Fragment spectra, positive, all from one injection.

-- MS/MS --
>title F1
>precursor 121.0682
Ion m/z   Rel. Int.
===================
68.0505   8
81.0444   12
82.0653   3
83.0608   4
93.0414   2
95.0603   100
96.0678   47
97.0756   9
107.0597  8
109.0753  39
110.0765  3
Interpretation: No formula scored well. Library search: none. Observed at 13 s.

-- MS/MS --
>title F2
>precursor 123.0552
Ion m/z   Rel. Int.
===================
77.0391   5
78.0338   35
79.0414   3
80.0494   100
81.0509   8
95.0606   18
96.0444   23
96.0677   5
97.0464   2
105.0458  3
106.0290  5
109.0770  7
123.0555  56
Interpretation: [M+H]+ of C6H6N2O, probably Nicotinamide, NC(=O)c1cccnc1. Observed at 20 s.
Structure candidates for C6H6N2O [M+H]+, most likely first: Nicotinamide, NC(=O)c1cccnc1 0.89; none of these 0.11
Annotated peaks: 78.0338 = C5H4N+; 80.0494 = C5H6N+; 95.0606 = C5H7N2+; 96.0444 = C5H6NO+; 106.0290 = C6H4NO+; 123.0555 = C6H7N2O+ precursor

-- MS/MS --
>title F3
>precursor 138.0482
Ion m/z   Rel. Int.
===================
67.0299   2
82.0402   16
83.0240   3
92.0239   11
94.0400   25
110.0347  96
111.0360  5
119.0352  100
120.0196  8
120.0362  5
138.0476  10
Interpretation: No formula scored well. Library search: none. Observed at 26 s.

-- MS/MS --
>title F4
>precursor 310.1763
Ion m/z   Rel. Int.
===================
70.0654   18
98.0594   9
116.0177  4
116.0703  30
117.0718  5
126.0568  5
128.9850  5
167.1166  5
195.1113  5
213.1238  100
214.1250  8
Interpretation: [M+H]+ of C15H23N3O4; probably Pro-Pro-Pro, O=C(O)C1CCCN1C(=O)C1CCCN1C(=O)C1CCCN1 or a near isomer. Observed at 32 s.
Structure candidates for C15H23N3O4 [M+H]+, most likely first: Pro-Pro-Pro, O=C(O)C1CCCN1C(=O)C1CCCN1C(=O)C1CCCN1 0.76; none of these 0.24
Annotated peaks: 70.0654 = C4H8N+; 98.0594 = C5H8NO+; 116.0703 = C5H10NO2+; 213.1238 = C10H17N2O3+

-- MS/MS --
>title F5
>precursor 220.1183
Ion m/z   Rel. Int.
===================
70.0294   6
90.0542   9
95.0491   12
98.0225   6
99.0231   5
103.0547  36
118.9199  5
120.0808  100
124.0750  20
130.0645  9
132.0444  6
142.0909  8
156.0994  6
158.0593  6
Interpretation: [M+H]+ of C9H17NO5, probably pantothenic acid, CC(C)(CO)C(O)C(=O)NCCC(=O)O. Observed at 49 s.
Structure candidates for C9H17NO5 [M+H]+, most likely first: pantothenic acid, CC(C)(CO)C(O)C(=O)NCCC(=O)O 0.87; none of these 0.13
Annotated peaks: 70.0294 = C3H4NO+; 90.0542 = C3H8NO2+; 95.0491 = C6H7O+; 103.0547 = C8H7+; 120.0808 = C8H10N+; 124.0750 = C7H10NO+; 130.0645 = C9H8N+; 132.0444 = C8H6NO+

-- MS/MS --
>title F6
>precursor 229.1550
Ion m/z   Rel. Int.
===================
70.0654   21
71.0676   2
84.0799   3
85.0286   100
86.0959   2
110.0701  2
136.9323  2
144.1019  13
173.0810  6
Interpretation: Composition C11H21N2O3+; not identified further. This scan alone may not settle the call. Observed at 53 s.
Annotated peaks: 70.0654 = C4H8N+; 85.0286 = C4H5O2+; 144.1019 = C7H14NO2+

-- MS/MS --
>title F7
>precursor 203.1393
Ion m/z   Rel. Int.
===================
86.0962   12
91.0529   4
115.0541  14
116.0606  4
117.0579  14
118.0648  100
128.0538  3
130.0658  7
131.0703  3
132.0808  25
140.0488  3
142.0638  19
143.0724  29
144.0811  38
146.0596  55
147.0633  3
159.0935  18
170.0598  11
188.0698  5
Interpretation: [M+H]+ of C9H18N2O3; a weak lead is Ala-Leu, CC(C)CC(NC(=O)C(C)N)C(=O)O or something close to it. Observed at 70 s.

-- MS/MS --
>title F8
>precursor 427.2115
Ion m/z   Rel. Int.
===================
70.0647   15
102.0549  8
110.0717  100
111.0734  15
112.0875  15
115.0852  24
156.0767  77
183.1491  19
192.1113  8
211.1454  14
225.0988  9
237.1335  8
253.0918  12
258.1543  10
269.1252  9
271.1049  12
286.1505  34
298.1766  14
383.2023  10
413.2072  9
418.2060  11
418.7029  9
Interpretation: Small ions: 156.0767 C6H10N3O2+, 102.0549 C4H8NO2+, 70.0647 C4H8N+. No formula scored well. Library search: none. Observed at 167 s.

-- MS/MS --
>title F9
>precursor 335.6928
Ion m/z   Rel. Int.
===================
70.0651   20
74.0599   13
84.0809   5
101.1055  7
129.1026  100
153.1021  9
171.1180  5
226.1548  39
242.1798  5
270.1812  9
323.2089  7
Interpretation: Small ions: 129.1026 C6H13N2O+, 84.0809 C5H10N+, 74.0599 C3H8NO+, 70.0651 C4H8N+. No formula scored well. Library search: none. Observed at 175 s.

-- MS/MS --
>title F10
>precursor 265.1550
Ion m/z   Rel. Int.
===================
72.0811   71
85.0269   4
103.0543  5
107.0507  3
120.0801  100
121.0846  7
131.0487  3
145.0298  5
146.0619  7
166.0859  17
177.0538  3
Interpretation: C14H21N2O3+; most likely C14H20N2O3 as [M+H]+. No structure assigned. Observed at 182 s.
Structure candidates for C14H20N2O3 [M+H]+, most likely first: Valylphenylalanine, CC(C)C(N)C(=O)NC(Cc1ccccc1)C(=O)O 0.10; none of these 0.90
Annotated peaks: 72.0811 = C4H10N+; 103.0543 = C8H7+; 120.0801 = C8H10N+; 166.0859 = C9H12NO2+

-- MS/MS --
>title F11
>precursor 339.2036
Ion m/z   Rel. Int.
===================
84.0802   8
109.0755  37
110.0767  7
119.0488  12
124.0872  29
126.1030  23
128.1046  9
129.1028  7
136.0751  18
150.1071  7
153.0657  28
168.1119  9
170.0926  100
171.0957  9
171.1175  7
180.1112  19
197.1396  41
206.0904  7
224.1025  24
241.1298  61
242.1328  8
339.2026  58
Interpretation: Small ions: 171.1175 C13H15+, 170.0926 C7H12N3O2+, 153.0657 C7H9N2O2+, 129.1028 C6H13N2O+, 124.0872 C6H10N3+, 109.0755 C6H9N2+, 84.0802 C5H10N+. Candidate ion formulas, none certain: C16H27N4O4+ (80% of fragment height). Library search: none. Observed at 187 s.

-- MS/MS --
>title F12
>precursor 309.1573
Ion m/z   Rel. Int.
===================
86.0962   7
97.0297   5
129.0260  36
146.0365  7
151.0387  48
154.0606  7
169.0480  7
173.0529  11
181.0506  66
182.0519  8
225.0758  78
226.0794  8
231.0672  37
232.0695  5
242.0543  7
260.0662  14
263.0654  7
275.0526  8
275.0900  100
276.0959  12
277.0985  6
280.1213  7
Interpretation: Small ions: 86.0962 C5H12N+. No formula scored well. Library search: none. Observed at 193 s.

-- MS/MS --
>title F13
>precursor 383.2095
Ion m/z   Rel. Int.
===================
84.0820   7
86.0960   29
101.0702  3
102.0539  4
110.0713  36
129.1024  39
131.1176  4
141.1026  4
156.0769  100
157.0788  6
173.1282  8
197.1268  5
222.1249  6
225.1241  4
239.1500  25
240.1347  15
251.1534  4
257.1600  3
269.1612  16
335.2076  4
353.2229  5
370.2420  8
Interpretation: Small ions: 173.1282 C8H17N2O2+, 156.0769 C6H10N3O2+, 129.1024 C6H13N2O+, 110.0713 C5H8N3+, 86.0960 C5H12N+. No formula scored well. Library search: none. Observed at 194 s.

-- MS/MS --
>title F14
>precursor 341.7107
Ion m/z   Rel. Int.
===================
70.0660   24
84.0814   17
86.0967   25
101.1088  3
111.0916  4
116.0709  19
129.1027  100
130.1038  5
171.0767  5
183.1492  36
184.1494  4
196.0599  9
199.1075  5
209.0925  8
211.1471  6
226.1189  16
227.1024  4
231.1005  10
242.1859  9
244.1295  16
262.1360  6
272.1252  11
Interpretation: Small ions: 129.1027 C6H13N2O+, 116.0709 C5H10NO2+, 86.0967 C5H12N+, 84.0814 C5H10N+. No formula scored well. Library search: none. Observed at 206 s.

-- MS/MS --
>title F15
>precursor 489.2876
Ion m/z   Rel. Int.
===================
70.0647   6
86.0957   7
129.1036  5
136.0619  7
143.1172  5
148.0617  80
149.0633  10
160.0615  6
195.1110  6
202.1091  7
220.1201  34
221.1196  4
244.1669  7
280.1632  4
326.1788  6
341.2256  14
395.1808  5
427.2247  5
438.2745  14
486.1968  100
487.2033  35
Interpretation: Small ions: 160.0615 C7H6N5+, 148.0617 C6H6N5+, 136.0619 C5H6N5+, 70.0647 C4H8N+. No formula scored well. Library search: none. Observed at 210 s.

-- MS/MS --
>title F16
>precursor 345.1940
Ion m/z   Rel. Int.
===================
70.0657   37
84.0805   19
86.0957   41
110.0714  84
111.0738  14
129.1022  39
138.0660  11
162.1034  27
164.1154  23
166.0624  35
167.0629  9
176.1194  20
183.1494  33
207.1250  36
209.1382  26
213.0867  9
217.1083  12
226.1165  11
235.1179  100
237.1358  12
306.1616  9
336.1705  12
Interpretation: Small ions: 138.0660 C6H8N3O+, 129.1022 C6H13N2O+, 110.0714 C5H8N3+, 84.0805 C5H10N+, 70.0657 C4H8N+. No formula scored well. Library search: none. Observed at 213 s.

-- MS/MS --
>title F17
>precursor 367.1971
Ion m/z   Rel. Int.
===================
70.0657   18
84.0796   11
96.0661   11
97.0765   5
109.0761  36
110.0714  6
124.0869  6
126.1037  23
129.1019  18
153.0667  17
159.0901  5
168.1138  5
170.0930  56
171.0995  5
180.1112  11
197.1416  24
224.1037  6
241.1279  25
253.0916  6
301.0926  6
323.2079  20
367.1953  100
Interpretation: Mass differences fit CO2 to 323.2079. Small ions: 129.1019 C6H13N2O+, 124.0869 C6H10N3+, 110.0714 C5H8N3+, 109.0761 C6H9N2+, 97.0765 C5H9N2+, 70.0657 C4H8N+. No formula scored well. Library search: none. Observed at 233 s.

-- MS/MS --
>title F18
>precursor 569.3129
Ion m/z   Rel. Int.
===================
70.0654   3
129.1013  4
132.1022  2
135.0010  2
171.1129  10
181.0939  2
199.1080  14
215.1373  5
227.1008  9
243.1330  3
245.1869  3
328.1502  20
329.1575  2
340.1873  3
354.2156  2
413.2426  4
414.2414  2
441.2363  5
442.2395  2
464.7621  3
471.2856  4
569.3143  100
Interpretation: Small ions: 171.1129 C8H15N2O2+, 132.1022 C6H14NO2+, 70.0654 C4H8N+. No formula scored well. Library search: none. Observed at 237 s.

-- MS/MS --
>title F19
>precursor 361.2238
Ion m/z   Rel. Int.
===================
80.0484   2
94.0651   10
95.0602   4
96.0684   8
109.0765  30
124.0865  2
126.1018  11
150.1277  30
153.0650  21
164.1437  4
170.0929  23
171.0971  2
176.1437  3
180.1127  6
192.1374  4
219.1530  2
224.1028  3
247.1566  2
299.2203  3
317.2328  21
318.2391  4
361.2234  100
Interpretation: Mass differences fit CO2 to 317.2328. Candidate ion formulas, none certain: C19H29N4O3+ (77% of fragment height). The first would be C19H28N4O3 as [M+H]+. Under C19H29N4O3+: peaks explained: 317.2328 C18H29N4O+, 224.1028 C10H14N3O3+, 180.1127 C9H14N3O+, 176.1437 C12H18N+, 170.0929 C7H12N3O2+, 164.1437 C11H18N+, 153.0650 C7H9N2O2+, 150.1277 C10H16N+, 126.1018 C6H12N3+, 124.0865 C6H10N3+, 109.0765 C6H9N2+, 95.0602 C5H7N2+, 94.0651 C6H8N+. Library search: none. Observed at 282 s.

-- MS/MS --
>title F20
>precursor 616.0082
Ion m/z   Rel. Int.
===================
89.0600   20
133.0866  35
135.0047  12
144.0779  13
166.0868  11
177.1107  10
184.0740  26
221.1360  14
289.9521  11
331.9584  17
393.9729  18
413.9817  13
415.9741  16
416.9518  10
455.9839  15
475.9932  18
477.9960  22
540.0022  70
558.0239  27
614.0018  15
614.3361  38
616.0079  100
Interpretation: Small ions: 166.0868 C9H12NO2+, 89.0600 C4H9O2+. No formula scored well. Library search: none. Observed at 303 s.

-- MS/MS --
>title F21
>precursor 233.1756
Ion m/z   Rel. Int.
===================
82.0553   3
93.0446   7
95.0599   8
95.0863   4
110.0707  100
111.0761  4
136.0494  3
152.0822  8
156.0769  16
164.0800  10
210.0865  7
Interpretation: Small ions: 110.0707 C5H8N3+, 95.0599 C5H7N2+, 93.0446 C5H5N2+. No formula scored well. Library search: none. Observed at 370 s.

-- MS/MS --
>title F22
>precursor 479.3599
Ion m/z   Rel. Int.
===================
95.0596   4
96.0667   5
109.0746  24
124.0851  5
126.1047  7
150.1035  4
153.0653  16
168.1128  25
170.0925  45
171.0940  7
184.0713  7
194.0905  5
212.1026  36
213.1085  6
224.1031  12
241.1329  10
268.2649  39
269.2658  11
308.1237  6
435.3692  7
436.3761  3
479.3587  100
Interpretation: [M+H]+ of C26H46N4O4; probably CCCCCCCCCCCCCCCC(=O)NCCC(=O)NC(Cc1cncn1C)C(=O)O or a near isomer. Observed at 370 s.
Structure candidates for C26H46N4O4 [M+H]+, most likely first: CCCCCCCCCCCCCCCC(=O)NCCC(=O)NC(Cc1cncn1C)C(=O)O 0.73; none of these 0.27
Annotated peaks: 95.0596 = C5H7N2+; 153.0653 = C7H9N2O2+; 168.1128 = C8H14N3O+; 170.0925 = C7H12N3O2+; 212.1026 = C9H14N3O3+; 224.1031 = C10H14N3O3+; 241.1329 = C15H17N2O+; 435.3692 = C25H47N4O2+; 479.3587 = C26H47N4O4+ precursor

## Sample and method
Source given for the study: food metagenome
Instrument: maXis
Preparation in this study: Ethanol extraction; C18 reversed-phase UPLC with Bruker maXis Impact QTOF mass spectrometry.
Extract: ethanol
Material: food
Method: C18 RP-UPLC, Bruker maXis Impact QTOF
Title: ONR - Human Diet - QTOF
